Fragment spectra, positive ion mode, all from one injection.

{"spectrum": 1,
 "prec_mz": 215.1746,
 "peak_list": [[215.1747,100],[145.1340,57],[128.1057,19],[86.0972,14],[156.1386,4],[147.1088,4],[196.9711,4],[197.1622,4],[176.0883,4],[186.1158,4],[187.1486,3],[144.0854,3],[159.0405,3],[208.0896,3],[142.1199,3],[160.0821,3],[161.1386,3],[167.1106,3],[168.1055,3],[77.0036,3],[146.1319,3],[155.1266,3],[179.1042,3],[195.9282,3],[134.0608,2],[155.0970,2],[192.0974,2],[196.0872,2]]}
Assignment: Likely formula C11H22N2O2 ([M+H]+, ion C11H23N2O2+). RT = 2.7 min

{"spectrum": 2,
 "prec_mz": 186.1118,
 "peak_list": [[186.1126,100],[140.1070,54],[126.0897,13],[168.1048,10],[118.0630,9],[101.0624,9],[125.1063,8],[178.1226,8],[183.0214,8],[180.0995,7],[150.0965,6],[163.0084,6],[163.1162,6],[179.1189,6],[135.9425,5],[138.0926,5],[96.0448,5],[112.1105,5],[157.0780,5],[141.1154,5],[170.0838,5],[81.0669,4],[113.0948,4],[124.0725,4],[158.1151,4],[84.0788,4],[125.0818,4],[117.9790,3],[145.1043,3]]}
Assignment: Likely formula C9H15NO3 ([M+H]+, ion C9H16NO3+). RT = 2.7 min

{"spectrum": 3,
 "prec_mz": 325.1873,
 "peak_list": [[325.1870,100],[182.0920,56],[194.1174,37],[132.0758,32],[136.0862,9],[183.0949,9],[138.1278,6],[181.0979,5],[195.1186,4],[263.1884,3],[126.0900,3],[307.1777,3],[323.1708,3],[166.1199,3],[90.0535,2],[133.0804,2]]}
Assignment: By mass alone: 138.1278 C9H16N+, 136.0862 C7H10N3+. Candidate ion formulas, none certain: C15H25N4O4+ 0.11. RT = 2.8 min

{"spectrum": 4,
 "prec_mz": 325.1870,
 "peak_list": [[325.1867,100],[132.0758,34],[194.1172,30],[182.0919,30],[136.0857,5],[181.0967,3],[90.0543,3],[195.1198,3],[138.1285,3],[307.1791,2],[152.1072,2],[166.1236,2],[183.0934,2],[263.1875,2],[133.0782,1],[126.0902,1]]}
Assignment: Candidate ion formulas, none certain: C15H25N4O4+ 0.61. If right, neutral C15H24N4O4, [M+H]+. Under C15H25N4O4+: fragment formulas: 194.1172 C11H16NO2+, 182.0919 C8H12N3O2+, 181.0967 C9H13N2O2+, 152.1072 C9H14NO+, 136.0857 C7H10N3+, 132.0758 C4H10N3O2+, 126.0902 C7H12NO+, 90.0543 C3H8NO2+. RT = 2.8 min

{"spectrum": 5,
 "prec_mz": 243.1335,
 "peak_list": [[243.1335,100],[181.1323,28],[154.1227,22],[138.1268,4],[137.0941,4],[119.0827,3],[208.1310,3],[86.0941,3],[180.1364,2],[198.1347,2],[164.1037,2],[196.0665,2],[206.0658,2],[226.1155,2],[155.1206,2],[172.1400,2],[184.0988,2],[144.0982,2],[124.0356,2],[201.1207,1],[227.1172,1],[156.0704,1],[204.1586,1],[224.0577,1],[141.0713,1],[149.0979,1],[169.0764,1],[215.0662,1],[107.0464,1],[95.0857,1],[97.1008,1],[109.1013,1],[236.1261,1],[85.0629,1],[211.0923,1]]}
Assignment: Ion formula probably C11H19N2O4+. RT = 2.8 min.
Peaks:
  m/z 243.1335 C11H19N2O4+ (precursor)
  m/z 181.1323 C10H17N2O+ (CH2O3 lost)
  m/z 154.1227 C9H16NO+ (C2H3NO3 lost)
  m/z 138.1268 C9H16N+ (C2H3NO4 lost)
  m/z 109.1013 C8H13+ (C3H6N2O4 lost)
  m/z 97.1008 C7H13+ (C4H6N2O4 lost)
  m/z 95.0857 C7H11+ (C4H8N2O4 lost)
Structure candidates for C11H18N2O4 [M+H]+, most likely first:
  CC(C)CCN(C)C(=O)C1CC(C(=O)O)=NO1 15%
  Actinozine A, CC(C)CC1NC(=O)C2(OO)CCCN2C1=O 9%
  Matsudipeptide B, CCC(C)C1NC(=O)C2(OO)CCCN2C1=O 7%
  not listed 69%

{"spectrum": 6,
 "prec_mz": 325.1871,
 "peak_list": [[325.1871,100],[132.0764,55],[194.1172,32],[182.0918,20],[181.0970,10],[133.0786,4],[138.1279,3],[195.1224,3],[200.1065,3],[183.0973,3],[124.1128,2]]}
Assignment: By mass alone: 138.1279 C9H16N+. Candidate ion formulas, none certain: C15H25N4O4+ 0.40. RT = 2.8 min

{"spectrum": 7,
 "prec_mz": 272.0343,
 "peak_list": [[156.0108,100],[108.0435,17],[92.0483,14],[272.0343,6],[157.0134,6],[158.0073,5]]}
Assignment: By mass alone: 92.0483 C6H6N+. Candidate ion formulas, none certain: C7H15NO6PS+ 0.17. RT = 2.8 min

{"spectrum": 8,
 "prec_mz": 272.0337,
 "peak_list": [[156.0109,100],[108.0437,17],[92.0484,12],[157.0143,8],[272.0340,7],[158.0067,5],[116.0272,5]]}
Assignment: By mass alone: 92.0484 C6H6N+. Candidate ion formulas, none certain: C9H10N3O5S+ 0.45. RT = 2.8 min

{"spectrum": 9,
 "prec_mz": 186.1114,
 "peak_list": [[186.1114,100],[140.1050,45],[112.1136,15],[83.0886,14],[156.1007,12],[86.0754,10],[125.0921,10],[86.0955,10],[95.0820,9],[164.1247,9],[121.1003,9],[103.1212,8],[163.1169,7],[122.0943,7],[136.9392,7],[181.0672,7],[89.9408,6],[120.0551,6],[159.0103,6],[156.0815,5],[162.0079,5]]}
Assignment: Ion formula probably C9H16NO3+. RT = 2.9 min

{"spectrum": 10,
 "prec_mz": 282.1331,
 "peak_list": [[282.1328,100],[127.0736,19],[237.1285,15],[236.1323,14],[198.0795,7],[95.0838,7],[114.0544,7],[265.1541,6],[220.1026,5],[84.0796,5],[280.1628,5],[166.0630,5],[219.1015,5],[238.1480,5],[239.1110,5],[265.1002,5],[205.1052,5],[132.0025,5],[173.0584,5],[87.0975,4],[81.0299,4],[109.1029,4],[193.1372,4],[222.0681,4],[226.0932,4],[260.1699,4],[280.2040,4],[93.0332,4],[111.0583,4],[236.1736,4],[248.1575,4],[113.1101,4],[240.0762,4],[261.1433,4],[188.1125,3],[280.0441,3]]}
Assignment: Ion formula probably C14H20NO5+. This scan alone may not settle the call. RT = 2.9 min

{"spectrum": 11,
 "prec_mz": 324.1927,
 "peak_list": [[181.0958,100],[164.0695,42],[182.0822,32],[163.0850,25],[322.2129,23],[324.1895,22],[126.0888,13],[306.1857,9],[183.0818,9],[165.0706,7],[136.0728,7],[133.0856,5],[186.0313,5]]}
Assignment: Ion formula probably C16H26N3O4+. This scan alone may not settle the call. RT = 2.9 min.
Peaks:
  m/z 324.1895 C16H26N3O4+ (precursor)
  m/z 181.0958 C9H13N2O2+ (C7H13NO2 lost)
  m/z 164.0695 C9H10NO2+ (C7H16N2O2 lost)
  m/z 163.0850 C9H11N2O+ (C7H15NO3 lost)

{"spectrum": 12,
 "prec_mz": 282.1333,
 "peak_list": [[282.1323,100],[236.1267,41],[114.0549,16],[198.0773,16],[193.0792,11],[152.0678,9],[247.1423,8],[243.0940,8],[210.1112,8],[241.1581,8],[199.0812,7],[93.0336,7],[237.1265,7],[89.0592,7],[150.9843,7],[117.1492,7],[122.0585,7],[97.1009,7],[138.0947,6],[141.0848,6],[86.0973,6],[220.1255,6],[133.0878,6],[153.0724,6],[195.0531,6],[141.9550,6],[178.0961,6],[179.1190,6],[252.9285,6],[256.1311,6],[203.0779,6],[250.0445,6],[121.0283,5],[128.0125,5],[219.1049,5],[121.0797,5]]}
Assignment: Likely formula C14H19NO5 ([M+H]+, ion C14H20NO5+). RT = 2.9 min

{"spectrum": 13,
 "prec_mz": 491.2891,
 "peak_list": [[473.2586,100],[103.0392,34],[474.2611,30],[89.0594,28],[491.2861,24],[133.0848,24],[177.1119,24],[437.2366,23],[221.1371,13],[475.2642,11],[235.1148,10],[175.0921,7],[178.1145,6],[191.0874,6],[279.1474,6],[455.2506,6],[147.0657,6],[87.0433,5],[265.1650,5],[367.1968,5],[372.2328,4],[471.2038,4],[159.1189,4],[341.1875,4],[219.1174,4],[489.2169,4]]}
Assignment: Ion formula probably C28H44O5P+. This spectrum alone may not be enough to confirm it. RT = 3.0 min

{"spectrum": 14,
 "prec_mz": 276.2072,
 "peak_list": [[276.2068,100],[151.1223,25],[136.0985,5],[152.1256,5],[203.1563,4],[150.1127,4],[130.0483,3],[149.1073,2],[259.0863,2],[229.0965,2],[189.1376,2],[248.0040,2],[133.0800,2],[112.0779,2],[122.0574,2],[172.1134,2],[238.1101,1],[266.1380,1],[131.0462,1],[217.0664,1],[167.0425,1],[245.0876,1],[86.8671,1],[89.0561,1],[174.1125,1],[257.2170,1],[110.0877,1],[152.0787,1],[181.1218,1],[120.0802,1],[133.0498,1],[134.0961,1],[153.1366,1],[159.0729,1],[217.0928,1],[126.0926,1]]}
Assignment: By mass alone: 151.1223 C9H15N2+. RT = 3.0 min

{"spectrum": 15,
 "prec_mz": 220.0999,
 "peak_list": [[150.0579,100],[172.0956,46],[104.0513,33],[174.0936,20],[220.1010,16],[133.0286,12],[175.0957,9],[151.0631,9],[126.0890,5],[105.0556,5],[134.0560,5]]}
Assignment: Ion formula probably C9H18NO3S+. This spectrum alone may not be enough to confirm it. RT = 3.0 min.
Peaks:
  m/z 220.1010 C9H18NO3S+ (precursor)
  m/z 174.0936 C8H16NOS+ (CH2O2 lost)
  m/z 172.0956 C8H14NO3+ (CH4S lost)
  m/z 150.0579 C5H12NO2S+ (C4H6O lost)
Structure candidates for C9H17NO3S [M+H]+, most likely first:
  Met-C4:0, CCCC(=O)NC(CCSC)C(=O)O 30%
  not listed 70%

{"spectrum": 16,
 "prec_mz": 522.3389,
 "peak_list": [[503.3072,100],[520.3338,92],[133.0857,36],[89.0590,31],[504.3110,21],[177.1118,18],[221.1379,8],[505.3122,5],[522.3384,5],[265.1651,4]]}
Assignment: By mass alone: 133.0857 C6H13O3+, 89.0590 C4H9O2+. Commonly read as 133.0857 (polyethylene glycol unit), 89.0590 (polyethylene glycol unit), though other structures fit. RT = 3.0 min

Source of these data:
Sample origin: Homo sapiens
Acquired on: maXis impact HD
Preparation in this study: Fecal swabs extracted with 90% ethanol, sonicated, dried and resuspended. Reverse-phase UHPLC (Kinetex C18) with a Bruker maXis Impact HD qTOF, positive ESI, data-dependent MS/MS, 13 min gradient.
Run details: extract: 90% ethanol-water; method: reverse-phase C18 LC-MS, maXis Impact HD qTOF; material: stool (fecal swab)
Project: American Gut Phase 1 - Metabolomics
Keywords: human, stool, fecal, metabolome
